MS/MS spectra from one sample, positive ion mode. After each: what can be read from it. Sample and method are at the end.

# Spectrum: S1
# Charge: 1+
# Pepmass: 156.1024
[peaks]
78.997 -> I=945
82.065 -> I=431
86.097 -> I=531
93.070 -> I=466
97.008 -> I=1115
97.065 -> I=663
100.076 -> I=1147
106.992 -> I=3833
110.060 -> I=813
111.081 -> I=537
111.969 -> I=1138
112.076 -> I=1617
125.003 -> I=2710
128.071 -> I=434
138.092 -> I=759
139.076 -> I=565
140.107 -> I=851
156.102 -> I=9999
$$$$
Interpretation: Ion C8H14NO2+, likely [M+H]+ of C8H13NO2; structure open. It comes off at 1.0 min.

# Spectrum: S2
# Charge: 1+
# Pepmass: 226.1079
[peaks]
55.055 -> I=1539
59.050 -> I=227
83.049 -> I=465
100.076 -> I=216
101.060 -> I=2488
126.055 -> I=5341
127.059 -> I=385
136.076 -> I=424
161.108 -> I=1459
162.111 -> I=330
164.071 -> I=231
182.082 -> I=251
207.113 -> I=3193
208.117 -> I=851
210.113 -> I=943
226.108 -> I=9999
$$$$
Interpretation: Ion C11H16NO4+, likely [M+H]+ of C11H15NO4; structure open. Confidence 0.80. It comes off at 1.0 min.
Ranked candidates for C11H15NO4 [M+H]+: 5-(3-hydroxy-2-methyl-4-oxo-1-pyridinyl)pentanoic acid, Cc1c(O)c(=O)ccn1CCCCC(=O)O 17% | something else 83%
Annotated peaks: 226.108: C11H16NO4+ precursor | 182.082: C9H12NO3+ (C2H4O lost) | 164.071: C9H10NO2+ (C2H6O2 lost) | 136.076: C8H10NO+ (C3H6O3 lost) | 126.055: C6H8NO2+ | 101.060: C5H9O2+ | 100.076: C5H10NO+ | 83.049: C5H7O+ | 59.050: C3H7O+ | 55.055: C4H7+

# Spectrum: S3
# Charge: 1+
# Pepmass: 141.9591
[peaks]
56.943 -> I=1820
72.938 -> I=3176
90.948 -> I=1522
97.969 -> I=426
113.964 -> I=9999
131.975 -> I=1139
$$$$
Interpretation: Reads as inorganic or metal-containing ion. Confidence 0.80. It comes off at 1.1 min.

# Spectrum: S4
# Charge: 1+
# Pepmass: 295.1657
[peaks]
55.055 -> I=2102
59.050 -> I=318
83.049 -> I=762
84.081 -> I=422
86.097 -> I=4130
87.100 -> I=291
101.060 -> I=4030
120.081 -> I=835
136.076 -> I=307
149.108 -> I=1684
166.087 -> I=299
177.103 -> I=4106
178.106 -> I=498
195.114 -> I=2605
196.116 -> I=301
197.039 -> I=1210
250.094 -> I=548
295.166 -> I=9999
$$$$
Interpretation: [M+H]+ of C15H22N2O4; a weak lead is Ile-Tyr, CCC(C)C(N)C(=O)NC(Cc1ccc(O)cc1)C(=O)O or something close to it. A better scan would help confirm this. Confidence 0.70. It comes off at 1.1 min.
Ranked candidates for C15H22N2O4 [M+H]+: H-Leu-Tyr-OH, CC(C)CC(N)C(=O)NC(Cc1ccc(O)cc1)C(=O)O 15% | Ile-Tyr, CCC(C)C(N)C(=O)NC(Cc1ccc(O)cc1)C(=O)O 9% | something else 76%
Annotated peaks: 295.166: C15H23N2O4+ precursor | 195.114: C10H15N2O2+ | 177.103: C10H13N2O+ | 166.087: C9H12NO2+ | 149.108: C9H13N2+ | 136.076: C8H10NO+ | 120.081: C8H10N+ | 101.060: C5H9O2+ | 86.097: C5H12N+ | 84.081: C5H10N+ | 83.049: C5H7O+ | 59.050: C3H7O+ | 55.055: C4H7+

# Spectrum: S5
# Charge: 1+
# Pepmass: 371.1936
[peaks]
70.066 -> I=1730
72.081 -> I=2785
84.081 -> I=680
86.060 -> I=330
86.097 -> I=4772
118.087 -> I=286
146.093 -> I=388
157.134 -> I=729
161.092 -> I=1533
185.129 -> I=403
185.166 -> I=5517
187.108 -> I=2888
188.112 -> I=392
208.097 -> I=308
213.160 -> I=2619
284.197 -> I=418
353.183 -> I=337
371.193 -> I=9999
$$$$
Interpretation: Tentative composition C16H27N4O6+. This ion alone may not settle the call. Confidence 0.65. It comes off at 1.2 min.
Annotated peaks: 371.193: C16H27N4O6+ precursor | 353.183: C16H25N4O5+ (H2O lost) | 284.197: C14H26N3O3+ (C2HNO3 lost) | 213.160: C11H21N2O2+ | 208.097: C11H14NO3+ | 187.108: C8H15N2O3+ | 185.166: C10H21N2O+ | 185.129: C9H17N2O2+ | 161.092: C6H13N2O3+ | 157.134: C8H17N2O+ | 146.093: C5H12N3O2+ | 118.087: C5H12NO2+ | 86.097: C5H12N+ | 86.060: C4H8NO+ | 84.081: C5H10N+ | 72.081: C4H10N+ | 70.066: C4H8N+

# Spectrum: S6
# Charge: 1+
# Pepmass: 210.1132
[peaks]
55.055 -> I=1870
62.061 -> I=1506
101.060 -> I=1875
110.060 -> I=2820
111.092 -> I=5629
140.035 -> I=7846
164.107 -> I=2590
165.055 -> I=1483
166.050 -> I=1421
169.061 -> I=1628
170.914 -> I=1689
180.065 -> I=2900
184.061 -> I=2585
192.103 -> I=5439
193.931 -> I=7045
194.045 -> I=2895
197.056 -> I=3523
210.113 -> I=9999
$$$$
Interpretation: Tentative composition C11H16NO3+. Confidence 0.71. It comes off at 1.2 min.
Ranked candidates for C11H15NO3 [M+H]+: CC(C)CCOC(=O)c1cccnc1O (in silico) 12% | CCC(C)COC(=O)c1cccnc1O (in silico) 4% | something else 84%
Annotated peaks: 210.113: C11H16NO3+ precursor | 192.103: C11H14NO2+ (H2O lost) | 166.050: C8H8NO3+ (C3H8 lost) | 165.055: C9H9O3+ (C2H7N lost) | 164.107: C10H14NO+ (CH2O2 lost) | 140.035: C6H6NO3+ (C5H10 lost) | 110.060: C6H8NO+ | 101.060: C5H9O2+ | 62.061: C2H8NO+ | 55.055: C4H7+

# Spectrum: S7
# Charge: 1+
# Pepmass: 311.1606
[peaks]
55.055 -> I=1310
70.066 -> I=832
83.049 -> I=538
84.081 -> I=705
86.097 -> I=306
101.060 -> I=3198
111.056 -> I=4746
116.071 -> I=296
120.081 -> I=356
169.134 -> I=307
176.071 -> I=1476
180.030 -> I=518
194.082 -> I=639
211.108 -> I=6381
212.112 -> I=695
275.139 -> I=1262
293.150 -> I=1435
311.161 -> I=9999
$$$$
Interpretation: Ion C15H23N2O5+, likely [M+H]+ of C15H22N2O5; structure open. A better scan would help confirm this. Confidence 0.75. It comes off at 1.2 min.
Annotated peaks: 311.161: C15H23N2O5+ precursor | 293.150: C15H21N2O4+ (H2O lost) | 275.139: C15H19N2O3+ (2 H2O lost) | 211.108: C10H15N2O3+ | 194.082: C10H12NO3+ | 180.030: C8H6NO4+ | 176.071: C10H10NO2+ | 169.134: C9H17N2O+ | 120.081: C8H10N+ | 116.071: C5H10NO2+ | 111.056: C5H7N2O+ | 101.060: C5H9O2+ | 86.097: C5H12N+ | 84.081: C5H10N+ | 83.049: C5H7O+ | 70.066: C4H8N+ | 55.055: C4H7+

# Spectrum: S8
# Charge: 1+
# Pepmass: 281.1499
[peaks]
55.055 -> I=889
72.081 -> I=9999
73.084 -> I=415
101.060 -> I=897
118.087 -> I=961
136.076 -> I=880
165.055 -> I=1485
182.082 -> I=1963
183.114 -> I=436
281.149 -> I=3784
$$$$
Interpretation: [M+H]+ of C14H20N2O4; probably Val-Tyr, CC(C)C(N)C(=O)NC(Cc1ccc(O)cc1)C(=O)O or a near isomer. Confidence 0.83. It comes off at 1.3 min.
Ranked candidates for C14H20N2O4 [M+H]+: Val-Tyr, CC(C)C(N)C(=O)NC(Cc1ccc(O)cc1)C(=O)O 83% | something else 17%
Annotated peaks: 281.149: C14H21N2O4+ precursor | 183.114: C9H15N2O2+ (C5H6O2 lost) | 182.082: C9H12NO3+ (C5H9NO lost) | 165.055: C9H9O3+ | 136.076: C8H10NO+ | 118.087: C5H12NO2+ | 101.060: C5H9O2+ | 72.081: C4H10N+ | 55.055: C4H7+

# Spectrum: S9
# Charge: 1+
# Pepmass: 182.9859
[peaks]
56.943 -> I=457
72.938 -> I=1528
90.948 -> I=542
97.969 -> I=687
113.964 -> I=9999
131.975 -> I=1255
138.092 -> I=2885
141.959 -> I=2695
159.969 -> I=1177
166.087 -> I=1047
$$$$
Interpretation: Reads as inorganic or metal-containing ion. Confidence 0.80. It comes off at 1.3 min.

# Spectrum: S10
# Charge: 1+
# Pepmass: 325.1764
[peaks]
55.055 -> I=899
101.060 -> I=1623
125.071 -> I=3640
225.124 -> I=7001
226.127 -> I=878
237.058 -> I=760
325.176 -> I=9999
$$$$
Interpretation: Tentative composition C16H25N2O5+. A better scan would help confirm this. Confidence 0.68. It comes off at 1.3 min.
Annotated peaks: 325.176: C16H25N2O5+ precursor | 225.124: C11H17N2O3+ | 125.071: C6H9N2O+ | 101.060: C5H9O2+ | 55.055: C4H7+

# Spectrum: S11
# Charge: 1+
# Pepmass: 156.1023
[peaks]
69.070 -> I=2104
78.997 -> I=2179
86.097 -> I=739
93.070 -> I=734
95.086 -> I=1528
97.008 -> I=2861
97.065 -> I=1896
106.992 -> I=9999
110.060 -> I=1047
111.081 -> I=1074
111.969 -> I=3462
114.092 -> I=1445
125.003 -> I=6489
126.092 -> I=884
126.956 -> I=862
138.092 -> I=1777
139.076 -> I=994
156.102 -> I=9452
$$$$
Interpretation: Ion C8H14NO2+, likely [M+H]+ of C8H13NO2; structure open. Much of the strong signal is not assigned to this ion. It comes off at 1.4 min.

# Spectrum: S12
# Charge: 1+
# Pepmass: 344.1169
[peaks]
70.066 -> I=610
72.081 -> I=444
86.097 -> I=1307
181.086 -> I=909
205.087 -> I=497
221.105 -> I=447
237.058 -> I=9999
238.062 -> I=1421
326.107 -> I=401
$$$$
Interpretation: By mass alone: 86.097 C5H12N+, 70.066 C4H8N+. Formula candidates: C15H22NO6S+ 0.48. It comes off at 1.4 min.

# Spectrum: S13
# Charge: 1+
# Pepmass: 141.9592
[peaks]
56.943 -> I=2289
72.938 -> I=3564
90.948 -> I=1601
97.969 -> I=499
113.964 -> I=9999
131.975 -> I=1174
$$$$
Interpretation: Reads as inorganic or metal-containing ion. Confidence 0.80. It comes off at 1.4 min.

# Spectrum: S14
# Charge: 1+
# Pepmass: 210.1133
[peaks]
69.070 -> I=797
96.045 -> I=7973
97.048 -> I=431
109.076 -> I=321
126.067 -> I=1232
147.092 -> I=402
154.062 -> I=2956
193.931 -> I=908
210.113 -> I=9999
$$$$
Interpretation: Tentative composition C11H16NO3+. A better scan would help confirm this. Confidence 0.77. It comes off at 1.4 min.
Annotated peaks: 210.113: C11H16NO3+ precursor | 96.045: C5H6NO+ | 69.070: C5H9+

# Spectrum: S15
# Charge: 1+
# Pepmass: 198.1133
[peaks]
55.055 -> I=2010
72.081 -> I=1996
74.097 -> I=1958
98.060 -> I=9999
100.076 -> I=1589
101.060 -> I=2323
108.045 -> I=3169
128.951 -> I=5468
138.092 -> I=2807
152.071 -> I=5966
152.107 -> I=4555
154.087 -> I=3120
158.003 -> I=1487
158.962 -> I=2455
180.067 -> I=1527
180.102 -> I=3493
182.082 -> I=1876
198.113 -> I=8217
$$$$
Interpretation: Ion C10H16NO3+, likely [M+H]+ of C10H15NO3; structure open. Confidence 0.85. It comes off at 1.5 min.
Annotated peaks: 198.113: C10H16NO3+ precursor | 182.082: C9H12NO3+ (CH4 lost) | 180.102: C10H14NO2+ (H2O lost) | 154.087: C8H12NO2+ (C2H4O lost) | 152.107: C9H14NO+ (CH2O2 lost) | 152.071: C8H10NO2+ (C2H6O lost) | 138.092: C8H12NO+ (C2H4O2 lost) | 108.045: C6H6NO+ (C4H10O2 lost) | 101.060: C5H9O2+ (C5H7NO lost) | 100.076: C5H10NO+ (C5H6O2 lost) | 98.060: C5H8NO+ | 74.097: C4H12N+ | 72.081: C4H10N+ | 55.055: C4H7+

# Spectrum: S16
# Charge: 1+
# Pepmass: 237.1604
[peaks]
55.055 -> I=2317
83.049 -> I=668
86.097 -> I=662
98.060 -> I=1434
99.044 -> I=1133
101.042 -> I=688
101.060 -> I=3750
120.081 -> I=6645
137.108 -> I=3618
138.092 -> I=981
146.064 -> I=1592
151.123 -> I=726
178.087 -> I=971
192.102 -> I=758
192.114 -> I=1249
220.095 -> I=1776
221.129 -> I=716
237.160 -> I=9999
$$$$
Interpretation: Composition C13H21N2O2+; not identified further. A better scan would help confirm this. Confidence 0.94. It comes off at 1.5 min.
Annotated peaks: 237.160: C13H21N2O2+ precursor | 221.129: C12H17N2O2+ (CH4 lost) | 192.102: C11H14NO2+ (C2H7N lost) | 178.087: C10H12NO2+ (C3H9N lost) | 151.123: C9H15N2+ (C4H6O2 lost) | 138.092: C8H12NO+ (C5H9NO lost) | 137.108: C8H13N2+ | 120.081: C8H10N+ | 101.060: C5H9O2+ | 99.044: C5H7O2+ | 98.060: C5H8NO+ | 86.097: C5H12N+ | 83.049: C5H7O+ | 55.055: C4H7+

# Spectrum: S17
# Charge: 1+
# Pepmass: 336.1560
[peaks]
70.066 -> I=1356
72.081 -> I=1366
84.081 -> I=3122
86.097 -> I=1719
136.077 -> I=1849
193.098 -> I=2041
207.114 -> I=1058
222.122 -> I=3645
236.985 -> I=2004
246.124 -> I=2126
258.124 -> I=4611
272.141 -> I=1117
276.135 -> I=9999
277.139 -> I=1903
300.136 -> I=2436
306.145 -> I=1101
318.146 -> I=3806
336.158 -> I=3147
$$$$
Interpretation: Ion C16H22N3O5+, likely [M+H]+ of C16H21N3O5; structure open. A better scan would help confirm this. Confidence 0.88. It comes off at 1.5 min.
Annotated peaks: 336.158: C16H22N3O5+ precursor | 318.146: C16H20N3O4+ (H2O lost) | 306.145: C15H20N3O4+ (CH2O lost) | 300.136: C16H18N3O3+ (2 H2O lost) | 276.135: C14H18N3O3+ (C2H4O2 lost) | 272.141: C15H18N3O2+ (CH2O2 + H2O lost) | 258.124: C14H16N3O2+ (C2H6O3 lost) | 246.124: C13H16N3O2+ (C3H6O3 lost) | 207.114: C11H15N2O2+ | 193.098: C10H13N2O2+ | 136.077: C8H10NO+ | 86.097: C5H12N+ | 84.081: C5H10N+ | 72.081: C4H10N+ | 70.066: C4H8N+

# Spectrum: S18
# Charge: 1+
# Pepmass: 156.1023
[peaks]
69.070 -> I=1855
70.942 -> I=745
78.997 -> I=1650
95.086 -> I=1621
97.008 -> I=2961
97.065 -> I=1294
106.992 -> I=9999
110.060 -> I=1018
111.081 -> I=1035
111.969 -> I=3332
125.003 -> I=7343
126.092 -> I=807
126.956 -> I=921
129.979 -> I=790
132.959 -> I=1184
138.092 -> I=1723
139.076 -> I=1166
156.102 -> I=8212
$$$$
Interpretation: Ion C8H14NO2+, likely [M+H]+ of C8H13NO2; structure open. Much of the strong signal is not assigned to this ion. It comes off at 1.6 min.

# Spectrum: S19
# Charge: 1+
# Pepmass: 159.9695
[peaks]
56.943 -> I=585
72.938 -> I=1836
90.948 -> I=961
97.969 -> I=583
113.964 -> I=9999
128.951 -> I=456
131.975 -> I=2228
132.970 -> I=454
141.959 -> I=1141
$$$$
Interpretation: Reads as inorganic or metal-containing ion. Confidence 0.80. It comes off at 1.6 min.

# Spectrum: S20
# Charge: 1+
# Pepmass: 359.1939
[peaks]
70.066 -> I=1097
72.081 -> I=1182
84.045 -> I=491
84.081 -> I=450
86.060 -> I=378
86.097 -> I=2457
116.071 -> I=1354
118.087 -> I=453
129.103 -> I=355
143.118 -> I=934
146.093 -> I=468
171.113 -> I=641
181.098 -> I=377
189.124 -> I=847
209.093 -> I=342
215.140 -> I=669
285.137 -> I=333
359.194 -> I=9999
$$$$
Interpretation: Tentative composition C15H27N4O6+. A better scan would help confirm this. Confidence 0.63. It comes off at 1.6 min.
Annotated peaks: 359.194: C15H27N4O6+ precursor | 215.140: C10H19N2O3+ | 209.093: C10H13N2O3+ | 189.124: C8H17N2O3+ | 181.098: C9H13N2O2+ | 171.113: C8H15N2O2+ | 146.093: C5H12N3O2+ | 143.118: C7H15N2O+ | 129.103: C6H13N2O+ | 118.087: C5H12NO2+ | 116.071: C5H10NO2+ | 86.097: C5H12N+ | 86.060: C4H8NO+ | 84.081: C5H10N+ | 84.045: C4H6NO+ | 72.081: C4H10N+ | 70.066: C4H8N+

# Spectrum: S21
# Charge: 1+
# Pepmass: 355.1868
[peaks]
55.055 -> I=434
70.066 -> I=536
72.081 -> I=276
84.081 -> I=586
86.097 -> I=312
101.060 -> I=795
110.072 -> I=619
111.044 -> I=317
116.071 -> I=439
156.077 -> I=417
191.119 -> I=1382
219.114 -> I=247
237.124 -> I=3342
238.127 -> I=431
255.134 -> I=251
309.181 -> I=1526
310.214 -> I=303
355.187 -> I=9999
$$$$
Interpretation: Tentative composition C17H27N2O6+. A better scan would help confirm this. Confidence 0.72. It comes off at 1.6 min.
Ranked candidates for C17H26N2O6 [M+H]+: CC(=O)N1CCCC1C(=O)OCCCOC(=O)C1CCCN1C(C)=O 8% | CC(C)CC1C(=O)N2CCCC2C2(O)OC(C(=O)O)(C(C)C)C(=O)N12 4% | something else 88%
Annotated peaks: 355.187: C17H27N2O6+ precursor | 309.181: C16H25N2O4+ (CH2O2 lost) | 255.134: C12H19N2O4+ | 237.124: C12H17N2O3+ | 219.114: C12H15N2O2+ | 191.119: C11H15N2O+ | 116.071: C5H10NO2+ | 111.044: C6H7O2+ | 101.060: C5H9O2+ | 86.097: C5H12N+ | 84.081: C5H10N+ | 72.081: C4H10N+ | 70.066: C4H8N+ | 55.055: C4H7+

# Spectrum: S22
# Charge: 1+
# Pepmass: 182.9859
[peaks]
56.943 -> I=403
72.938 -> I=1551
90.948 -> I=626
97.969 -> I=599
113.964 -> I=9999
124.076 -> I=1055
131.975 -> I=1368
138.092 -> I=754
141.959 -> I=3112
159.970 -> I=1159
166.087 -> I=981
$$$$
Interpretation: Reads as inorganic or metal-containing ion. Confidence 0.80. It comes off at 1.7 min.

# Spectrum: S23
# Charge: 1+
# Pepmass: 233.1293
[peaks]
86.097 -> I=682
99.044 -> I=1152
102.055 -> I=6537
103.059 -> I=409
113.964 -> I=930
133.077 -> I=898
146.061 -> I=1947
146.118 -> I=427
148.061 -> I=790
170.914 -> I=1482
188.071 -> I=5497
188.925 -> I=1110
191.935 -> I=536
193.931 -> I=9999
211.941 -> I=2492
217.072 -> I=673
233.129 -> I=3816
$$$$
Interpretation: Composition C13H17N2O2+; not identified further. Confidence 1.00. It comes off at 1.7 min.
Annotated peaks: 233.129: C13H17N2O2+ precursor | 188.071: C11H10NO2+ (C2H7N lost) | 146.061: C9H8NO+ (C4H9NO lost) | 133.077: C8H9N2+ | 102.055: C4H8NO2+ | 99.044: C5H7O2+ | 86.097: C5H12N+

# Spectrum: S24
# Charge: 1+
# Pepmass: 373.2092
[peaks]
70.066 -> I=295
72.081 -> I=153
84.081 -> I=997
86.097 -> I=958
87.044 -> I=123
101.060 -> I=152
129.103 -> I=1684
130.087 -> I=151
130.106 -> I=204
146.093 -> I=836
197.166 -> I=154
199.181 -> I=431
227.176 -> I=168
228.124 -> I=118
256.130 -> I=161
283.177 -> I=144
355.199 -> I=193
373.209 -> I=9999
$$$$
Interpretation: Losses from the precursor: H2O to 355.199. Formula candidates: C16H29N4O6+ 0.86. The first would be C16H28N4O6 as [M+H]+. If C16H29N4O6+: fragment formulas: 355.199 C16H27N4O5+, 283.177 C13H23N4O3+, 256.130 C11H18N3O4+, 228.124 C11H18NO4+, 227.176 C12H23N2O2+, 199.181 C11H23N2O+, 197.166 C11H21N2O+, 146.093 C5H12N3O2+, 130.087 C6H12NO2+, 129.103 C6H13N2O+, 101.060 C5H9O2+, 87.044 C4H7O2+, 86.097 C5H12N+, 84.081 C5H10N+, 72.081 C4H10N+, 70.066 C4H8N+. It comes off at 1.7 min.

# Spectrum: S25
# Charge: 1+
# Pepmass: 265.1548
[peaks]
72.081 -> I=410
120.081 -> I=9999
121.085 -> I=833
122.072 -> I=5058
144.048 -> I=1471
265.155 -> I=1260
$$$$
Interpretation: [M+H]+ of C14H20N2O3; probably Phenylalanylvaline, CC(C)C(NC(=O)C(N)Cc1ccccc1)C(=O)O or a near isomer. Confidence 0.88. It comes off at 1.7 min.
Ranked candidates for C14H20N2O3 [M+H]+: Phenylalanylvaline, CC(C)C(NC(=O)C(N)Cc1ccccc1)C(=O)O 88% | something else 12%
Annotated peaks: 265.155: C14H21N2O3+ precursor | 120.081: C8H10N+ | 72.081: C4H10N+

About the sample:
Organism: Homo sapiens
Instrument: Q Exactive
Preparation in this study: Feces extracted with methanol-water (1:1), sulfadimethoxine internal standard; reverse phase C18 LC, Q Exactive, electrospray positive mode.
Treatment: vegan diet
Extract: methanol-water (1:1)
Material form: lyophilized
Material: feces
Method: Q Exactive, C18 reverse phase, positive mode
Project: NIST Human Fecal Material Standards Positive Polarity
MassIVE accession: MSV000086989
